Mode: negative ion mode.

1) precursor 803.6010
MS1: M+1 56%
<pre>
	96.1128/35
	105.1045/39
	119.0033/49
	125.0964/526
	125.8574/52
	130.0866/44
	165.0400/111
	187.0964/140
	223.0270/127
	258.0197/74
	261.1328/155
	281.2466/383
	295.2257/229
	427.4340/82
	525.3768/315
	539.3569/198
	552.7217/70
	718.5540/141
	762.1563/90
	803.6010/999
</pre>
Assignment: Ion formula probably C48H83O9-. RT = 267 s Collision energy 35.
Assigned peaks: 125.0964 = C8H13O-; 165.0400 = C5H9O6-; 187.0964 = C9H15O4-; 261.1328 = C12H21O6-; 281.2466 = C18H33O2-; 295.2257 = C18H31O3-; 525.3768 = C30H53O7-; 539.3569 = C30H51O8-; 803.6010 = C48H83O9- precursor

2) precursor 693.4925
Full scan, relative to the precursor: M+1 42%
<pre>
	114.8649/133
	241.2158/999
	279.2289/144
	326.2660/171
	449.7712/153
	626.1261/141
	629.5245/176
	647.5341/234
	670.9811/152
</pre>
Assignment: Ion formula probably C38H68F3O7-. This ion alone may not settle the call. RT = 271 s Collision energy 35.

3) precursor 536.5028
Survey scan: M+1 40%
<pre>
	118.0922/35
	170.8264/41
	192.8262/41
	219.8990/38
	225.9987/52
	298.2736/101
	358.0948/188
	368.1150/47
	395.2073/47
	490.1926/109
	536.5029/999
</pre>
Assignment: C34H66NO3-; most likely C34H67NO3 as [M-H]-. No structure assigned. RT = 275 s Collision energy 35.

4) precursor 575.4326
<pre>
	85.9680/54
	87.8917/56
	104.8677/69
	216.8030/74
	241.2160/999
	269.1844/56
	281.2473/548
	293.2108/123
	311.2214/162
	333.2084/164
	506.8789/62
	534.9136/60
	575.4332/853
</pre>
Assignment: Ion formula probably C35H59O6-. This scan alone may not settle the call. Confidence 0.88. The spectrum may be mixed. RT = 276 s Collision energy 35.
Assigned peaks: 241.2160 = C15H29O2-; 281.2473 = C18H33O2-; 293.2108 = C18H29O3-; 311.2214 = C18H31O4-; 333.2084 = C20H29O4-; 575.4332 = C35H59O6- precursor

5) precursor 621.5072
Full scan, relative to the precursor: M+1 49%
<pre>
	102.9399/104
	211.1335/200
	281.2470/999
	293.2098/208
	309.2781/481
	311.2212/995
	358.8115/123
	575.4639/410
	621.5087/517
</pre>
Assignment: Ion formula probably C38H69O6-. Confidence 0.55. RT = 276 s Collision energy 35.
Assigned peaks: 211.1335 = C12H19O3-; 281.2470 = C18H33O2-; 293.2098 = C18H29O3-; 309.2781 = C20H37O2-; 311.2212 = C18H31O4-; 575.4639 = C36H63O5-; 621.5087 = C38H69O6- precursor

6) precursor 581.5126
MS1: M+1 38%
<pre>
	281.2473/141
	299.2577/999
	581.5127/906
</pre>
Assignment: Ion formula probably C36H69O5-. Likely class: Fatty Acyls. Confidence 0.65. RT = 278 s Collision energy 35.
Assigned peaks: 281.2473 = C18H33O2-; 299.2577 = C18H35O3-; 581.5127 = C36H69O5- precursor

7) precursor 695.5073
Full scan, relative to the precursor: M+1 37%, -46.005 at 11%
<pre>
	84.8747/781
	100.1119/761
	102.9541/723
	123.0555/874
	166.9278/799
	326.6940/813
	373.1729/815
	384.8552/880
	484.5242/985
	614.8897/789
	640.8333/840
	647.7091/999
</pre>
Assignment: Likely inorganic or metal-containing ion. Confidence 0.65. RT = 278 s Collision energy 35.

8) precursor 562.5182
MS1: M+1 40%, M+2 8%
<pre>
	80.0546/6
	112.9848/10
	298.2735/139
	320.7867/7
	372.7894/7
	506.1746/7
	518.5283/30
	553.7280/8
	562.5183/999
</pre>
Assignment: C36H68NO3-; most likely C36H69NO3 as [M-H]-. No structure assigned. Confidence 0.82. RT = 281 s Collision energy 35.
Assigned peaks: 298.2735 = C18H36NO2-; 518.5283 = C35H68NO-; 562.5183 = C36H68NO3- precursor
Ranked candidates for C36H69NO3 [M-H]-: CCCCCCCCC=CCCCCCCCC(=O)NC(CCCCCCCCCCCCCCCC)C(=O)O (in silico) (0.08); CCCCCCCCC=CCCCCCCCC(=O)NCCCCCCCCCCCCCCCCCC(=O)O (in silico) (0.03); none of these (0.89)

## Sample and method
Instrument: Obitrap ID-X Tribrid
Study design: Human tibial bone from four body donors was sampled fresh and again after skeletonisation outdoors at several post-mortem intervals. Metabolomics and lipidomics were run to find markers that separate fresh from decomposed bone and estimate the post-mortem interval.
Run type: pooled QC
Method: HILIC, negative ESI, metabolomics
Run details: material: Bone
Dataset: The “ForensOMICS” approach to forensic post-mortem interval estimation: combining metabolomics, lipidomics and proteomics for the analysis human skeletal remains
